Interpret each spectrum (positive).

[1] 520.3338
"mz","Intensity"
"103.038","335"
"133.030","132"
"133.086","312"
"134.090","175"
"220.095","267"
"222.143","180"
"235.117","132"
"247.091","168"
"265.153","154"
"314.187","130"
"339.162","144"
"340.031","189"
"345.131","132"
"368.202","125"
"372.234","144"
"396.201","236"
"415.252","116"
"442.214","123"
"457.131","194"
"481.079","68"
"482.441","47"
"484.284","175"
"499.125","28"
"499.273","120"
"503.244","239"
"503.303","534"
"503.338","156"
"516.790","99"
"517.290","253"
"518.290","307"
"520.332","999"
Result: Tentative composition C22H50NO12+. This scan alone may not settle the call. RT = 2.8 min

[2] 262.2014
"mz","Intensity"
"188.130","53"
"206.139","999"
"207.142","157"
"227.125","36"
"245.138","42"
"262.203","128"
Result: C13H28NO4+; most likely C13H27NO4 as [M+H]+. No structure assigned. RT = 3.0 min.
Fragment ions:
  262.203 = C13H28NO4+ (precursor)
  206.139 = C9H20NO4+ (C4H8 lost)
  188.130 = C9H18NO3+ (C4H10O lost)

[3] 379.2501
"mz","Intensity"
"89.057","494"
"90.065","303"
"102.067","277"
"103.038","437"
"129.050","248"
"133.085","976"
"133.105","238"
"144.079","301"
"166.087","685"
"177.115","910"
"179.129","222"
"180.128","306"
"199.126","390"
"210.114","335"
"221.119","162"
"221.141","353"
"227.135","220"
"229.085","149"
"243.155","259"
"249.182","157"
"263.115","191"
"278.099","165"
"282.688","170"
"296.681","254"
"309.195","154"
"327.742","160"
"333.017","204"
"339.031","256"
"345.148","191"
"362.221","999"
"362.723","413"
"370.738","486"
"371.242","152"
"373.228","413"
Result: Losses from the precursor: NH3 to 362.221. Low-mass fragments fit 103.038 C4H7O3+. No confident formula. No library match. RT = 3.2 min

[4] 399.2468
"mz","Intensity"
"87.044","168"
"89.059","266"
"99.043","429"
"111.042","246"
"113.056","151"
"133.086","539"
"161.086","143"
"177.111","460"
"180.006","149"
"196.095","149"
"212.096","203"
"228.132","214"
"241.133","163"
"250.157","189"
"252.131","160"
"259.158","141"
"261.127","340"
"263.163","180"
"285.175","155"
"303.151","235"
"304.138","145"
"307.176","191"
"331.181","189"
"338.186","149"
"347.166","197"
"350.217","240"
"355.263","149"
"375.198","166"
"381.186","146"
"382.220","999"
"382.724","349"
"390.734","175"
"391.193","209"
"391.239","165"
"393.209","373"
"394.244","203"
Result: Losses from the precursor: NH3 to 382.220, C5H8 to 331.181. Low-mass fragments fit 89.059 C4H9O2+, 87.044 C4H7O2+. Often a marker: 89.059 (polyethylene glycol unit); isomers are possible. No confident formula. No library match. RT = 3.1 min

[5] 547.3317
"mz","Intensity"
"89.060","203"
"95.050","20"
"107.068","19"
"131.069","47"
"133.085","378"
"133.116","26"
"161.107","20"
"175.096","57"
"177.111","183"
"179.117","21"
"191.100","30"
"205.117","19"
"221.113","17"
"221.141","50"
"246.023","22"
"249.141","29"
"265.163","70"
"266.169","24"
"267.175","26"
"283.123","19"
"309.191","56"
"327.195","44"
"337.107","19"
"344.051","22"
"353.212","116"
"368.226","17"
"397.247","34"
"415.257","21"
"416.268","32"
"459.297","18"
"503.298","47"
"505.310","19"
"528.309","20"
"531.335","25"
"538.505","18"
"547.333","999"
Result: Likely dodecaethylene glycol, OCCOCCOCCOCCOCCOCCOCCOCCOCCOCCOCCOCCO (C24H50O13, [M+H]+). Class: Organooxygen compounds. RT = 2.9 min.
Structure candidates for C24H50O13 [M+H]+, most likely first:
  dodecaethylene glycol, OCCOCCOCCOCCOCCOCCOCCOCCOCCOCCOCCOCCO: 0.82
  other: 0.18
Fragment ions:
  547.333 = C24H51O13+ (precursor)
  415.257 = C18H39O10+
  397.247 = C18H37O9+
  353.212 = C16H33O8+
  309.191 = C14H29O7+
  267.175 = C19H23O+
  265.163 = C12H25O6+
  221.141 = C10H21O5+
  177.111 = C8H17O4+
  175.096 = C8H15O4+
  133.085 = C6H13O3+
  131.069 = C6H11O3+
  95.050 = C6H7O+
  89.060 = C4H9O2+

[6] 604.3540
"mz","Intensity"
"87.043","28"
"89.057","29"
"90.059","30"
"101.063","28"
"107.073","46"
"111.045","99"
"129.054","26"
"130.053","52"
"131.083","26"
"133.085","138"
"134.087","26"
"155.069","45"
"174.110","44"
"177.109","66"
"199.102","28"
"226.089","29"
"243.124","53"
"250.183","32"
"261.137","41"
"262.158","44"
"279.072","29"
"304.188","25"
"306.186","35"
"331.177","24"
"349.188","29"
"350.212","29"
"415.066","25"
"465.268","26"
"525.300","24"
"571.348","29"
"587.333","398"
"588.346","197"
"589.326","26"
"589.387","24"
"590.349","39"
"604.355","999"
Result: C26H54NO14+; most likely C26H50O14 as [M+NH4]+. No structure assigned. This scan alone may not settle the call. RT = 2.8 min.
Structure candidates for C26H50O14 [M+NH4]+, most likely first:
  OCCOCCOCCOCCOCCOC1COC2C(OCCOCCOCCOCCOCCO)COC12 (in silico): 0.08
  O=C(CCCCC(=O)OCCOCCOCCOCCOCCO)OCCOCCOCCOCCOCCO (in silico): 0.03
  other: 0.89
Fragment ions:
  604.355 = C26H54NO14+ (precursor)
  587.333 = C26H51O14+ (NH3 lost)
  306.186 = C21H24NO+
  279.072 = C10H15O9+
  262.158 = C19H20N+
  243.124 = C12H19O5+
  226.089 = C7H16NO7+
  155.069 = C8H11O3+
  133.085 = C6H13O3+
  129.054 = C6H9O3+
  111.045 = C6H7O2+
  87.043 = C4H7O2+

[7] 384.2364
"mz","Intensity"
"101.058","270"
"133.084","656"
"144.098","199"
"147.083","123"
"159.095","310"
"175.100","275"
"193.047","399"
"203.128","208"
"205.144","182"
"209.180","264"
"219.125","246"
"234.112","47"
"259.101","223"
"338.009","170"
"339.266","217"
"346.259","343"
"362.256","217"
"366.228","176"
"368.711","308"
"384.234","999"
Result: C18H35NNaO6+; most likely C18H35NO6 as [M+Na]+. No structure assigned. This ion alone may not settle the call. RT = 3.2 min.
Fragment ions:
  384.234 = C18H35NNaO6+ (precursor)
  366.228 = C18H33NNaO5+ (H2O lost)
  219.125 = C10H19O5+
  205.144 = C10H21O4+
  203.128 = C10H19O4+
  133.084 = C6H13O3+
  101.058 = C5H9O2+

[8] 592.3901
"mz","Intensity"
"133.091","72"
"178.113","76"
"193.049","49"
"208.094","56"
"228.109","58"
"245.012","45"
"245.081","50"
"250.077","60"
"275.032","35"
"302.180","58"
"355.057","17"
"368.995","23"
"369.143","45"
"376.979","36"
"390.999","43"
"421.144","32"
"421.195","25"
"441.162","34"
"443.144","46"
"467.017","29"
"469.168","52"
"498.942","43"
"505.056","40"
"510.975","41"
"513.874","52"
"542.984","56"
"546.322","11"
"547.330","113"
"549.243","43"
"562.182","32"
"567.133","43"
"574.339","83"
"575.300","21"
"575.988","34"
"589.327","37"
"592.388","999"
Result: Tentative composition C26H58NO13+. This scan alone may not settle the call. RT = 2.9 min

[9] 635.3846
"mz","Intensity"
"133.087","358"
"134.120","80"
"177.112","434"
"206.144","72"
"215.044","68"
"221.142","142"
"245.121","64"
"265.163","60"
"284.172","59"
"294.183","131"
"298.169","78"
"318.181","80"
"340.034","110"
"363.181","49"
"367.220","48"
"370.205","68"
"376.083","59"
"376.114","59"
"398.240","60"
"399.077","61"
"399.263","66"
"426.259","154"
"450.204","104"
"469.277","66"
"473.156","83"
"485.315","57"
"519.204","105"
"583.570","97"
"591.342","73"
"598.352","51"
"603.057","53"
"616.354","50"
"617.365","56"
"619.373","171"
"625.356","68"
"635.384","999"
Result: Tentative composition C28H59O15+. This scan alone may not settle the call. RT = 3.0 min

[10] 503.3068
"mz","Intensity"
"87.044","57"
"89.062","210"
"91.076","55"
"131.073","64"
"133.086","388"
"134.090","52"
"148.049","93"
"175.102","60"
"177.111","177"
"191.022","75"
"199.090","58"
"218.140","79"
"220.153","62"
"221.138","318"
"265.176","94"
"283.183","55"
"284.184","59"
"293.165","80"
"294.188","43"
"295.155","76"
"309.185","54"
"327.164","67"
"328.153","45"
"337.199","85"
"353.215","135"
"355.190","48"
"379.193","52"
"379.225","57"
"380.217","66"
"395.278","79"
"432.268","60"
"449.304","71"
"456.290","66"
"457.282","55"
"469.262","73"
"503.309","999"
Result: Likely undecaethylene glycol, OCCOCCOCCOCCOCCOCCOCCOCCOCCOCCOCCO (C22H46O12, [M+H]+). RT = 2.8 min

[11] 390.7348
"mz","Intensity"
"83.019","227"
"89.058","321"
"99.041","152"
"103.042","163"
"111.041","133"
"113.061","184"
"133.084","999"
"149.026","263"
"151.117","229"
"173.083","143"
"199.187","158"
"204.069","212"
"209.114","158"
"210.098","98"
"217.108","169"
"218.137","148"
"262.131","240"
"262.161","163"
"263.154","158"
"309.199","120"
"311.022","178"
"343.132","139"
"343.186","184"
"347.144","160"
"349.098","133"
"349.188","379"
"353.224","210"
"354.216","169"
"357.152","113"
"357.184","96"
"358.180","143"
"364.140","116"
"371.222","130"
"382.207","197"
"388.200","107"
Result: Low-mass fragments fit 113.061 C6H9O2+, 89.058 C4H9O2+. Often a marker: 89.058 (polyethylene glycol unit); isomers are possible. No confident formula. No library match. RT = 3.1 min

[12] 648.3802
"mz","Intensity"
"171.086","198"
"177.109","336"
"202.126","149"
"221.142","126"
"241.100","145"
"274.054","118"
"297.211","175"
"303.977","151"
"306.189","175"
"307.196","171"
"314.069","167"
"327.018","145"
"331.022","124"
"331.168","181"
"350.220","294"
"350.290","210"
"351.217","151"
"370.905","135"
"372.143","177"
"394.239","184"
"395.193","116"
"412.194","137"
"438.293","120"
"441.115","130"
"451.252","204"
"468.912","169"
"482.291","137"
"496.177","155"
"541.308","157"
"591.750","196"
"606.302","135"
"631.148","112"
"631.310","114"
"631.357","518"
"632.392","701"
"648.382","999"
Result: Losses from the precursor: NH3 to 631.357. Ranked ion formulas (unconfirmed): C32H55N3NaO9+ (83% of fragment height). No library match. RT = 3.0 min

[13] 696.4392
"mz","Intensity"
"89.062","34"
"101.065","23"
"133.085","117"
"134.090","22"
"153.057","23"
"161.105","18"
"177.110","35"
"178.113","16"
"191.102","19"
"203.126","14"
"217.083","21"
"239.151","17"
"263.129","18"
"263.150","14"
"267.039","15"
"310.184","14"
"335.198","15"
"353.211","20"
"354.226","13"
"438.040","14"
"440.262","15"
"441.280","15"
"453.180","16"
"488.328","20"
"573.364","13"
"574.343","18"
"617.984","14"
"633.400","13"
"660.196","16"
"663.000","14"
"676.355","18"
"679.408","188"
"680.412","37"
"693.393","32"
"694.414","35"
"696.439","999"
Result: Likely HO-PEG15-OH, OCCOCCOCCOCCOCCOCCOCCOCCOCCOCCOCCOCCOCCOCCOCCO (C30H62O16, [M+NH4]+). This scan alone may not settle the call. RT = 3.1 min.
Structure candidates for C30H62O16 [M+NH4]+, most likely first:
  HO-PEG15-OH, OCCOCCOCCOCCOCCOCCOCCOCCOCCOCCOCCOCCOCCOCCOCCO: 0.77
  other: 0.23
Fragment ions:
  696.439 = C30H66NO16+ (precursor)
  679.408 = C30H63O16+ (NH3 lost)
  633.400 = C29H61O14+ (CH5NO2 lost)
  453.180 = C15H33O15+
  354.226 = C19H32NO5+
  353.211 = C23H29O3+
  335.198 = C23H27O2+
  310.184 = C13H28NO7+
  263.150 = C12H23O6+
  263.129 = C15H19O4+
  239.151 = C10H23O6+
  203.126 = C10H19O4+
  133.085 = C6H13O3+

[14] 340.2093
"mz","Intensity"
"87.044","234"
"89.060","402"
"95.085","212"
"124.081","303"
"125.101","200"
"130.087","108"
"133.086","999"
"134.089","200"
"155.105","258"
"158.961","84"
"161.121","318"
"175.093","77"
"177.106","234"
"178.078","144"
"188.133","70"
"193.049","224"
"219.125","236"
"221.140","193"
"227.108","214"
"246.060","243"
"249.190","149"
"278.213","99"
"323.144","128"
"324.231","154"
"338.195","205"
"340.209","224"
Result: Low-mass fragments fit 89.060 C4H9O2+, 87.044 C4H7O2+. Often a marker: 89.060 (polyethylene glycol unit); isomers are possible. Ranked ion formulas (unconfirmed): C18H30NO5+ (59% of fragment height). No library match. RT = 3.1 min

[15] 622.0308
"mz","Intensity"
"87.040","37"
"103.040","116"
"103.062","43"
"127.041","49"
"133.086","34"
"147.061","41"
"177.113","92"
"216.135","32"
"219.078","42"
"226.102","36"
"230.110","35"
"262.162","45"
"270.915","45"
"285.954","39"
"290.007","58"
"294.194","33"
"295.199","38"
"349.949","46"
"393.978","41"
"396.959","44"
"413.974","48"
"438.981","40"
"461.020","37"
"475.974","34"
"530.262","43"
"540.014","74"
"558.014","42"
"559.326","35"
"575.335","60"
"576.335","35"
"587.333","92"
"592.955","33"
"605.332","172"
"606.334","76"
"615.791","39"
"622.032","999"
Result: Losses from the precursor: CH2O2 + H2O to 558.014, C6H10O4 to 475.974. No confident formula. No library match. RT = 3.0 min

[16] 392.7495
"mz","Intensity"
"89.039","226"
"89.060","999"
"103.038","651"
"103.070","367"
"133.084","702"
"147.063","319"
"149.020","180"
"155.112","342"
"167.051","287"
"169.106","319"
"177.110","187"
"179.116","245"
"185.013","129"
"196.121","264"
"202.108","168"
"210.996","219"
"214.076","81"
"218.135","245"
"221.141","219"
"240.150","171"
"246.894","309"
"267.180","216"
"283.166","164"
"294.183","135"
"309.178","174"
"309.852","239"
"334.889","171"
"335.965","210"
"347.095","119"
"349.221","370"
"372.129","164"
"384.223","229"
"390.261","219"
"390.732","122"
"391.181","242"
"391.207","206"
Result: Low-mass fragments fit 103.038 C4H7O3+, 89.060 C4H9O2+. Often a marker: 89.060 (polyethylene glycol unit); isomers are possible. No confident formula. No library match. RT = 3.2 min

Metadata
Organism: Homo sapiens
Mass spectrometer: maXis
Preparation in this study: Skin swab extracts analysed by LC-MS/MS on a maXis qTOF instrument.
Sample: material: skin swab extract
Title: skin swabs
